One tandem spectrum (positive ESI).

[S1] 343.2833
69.0704 493 C5H9+
81.0703 999 C6H9+
95.0859 828 C7H11+
109.1012 898 C8H13+
121.1011 580 C9H13+
123.1168 463 C9H15+
127.0753 745 C7H11O2+
133.1011 423 C10H13+
135.1166 729 C10H15+
145.1010 402 C11H13+
147.1166 767 C11H15+
149.1324 539 C11H17+
159.1168 503 C12H15+
161.1324 441 C12H17+
201.1632 463
307.2368 445
325.2149 653
325.2542 998
Annotation: Ion formula probably C20H39O4+. Observed at 641 s.

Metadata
Species: Mus musculus
Study design: Study of the effect of hyperoside (hyperin) on lipid metabolism in high-fat diet fed mice, using a multi-omics strategy including metabolomics, transcriptomics and gut flora analysis.
Treatment: high-fat diet
Study: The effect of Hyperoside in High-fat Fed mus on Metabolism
Tags: hyperin, intestinal flora, transcriptomics, metabolomics
MassIVE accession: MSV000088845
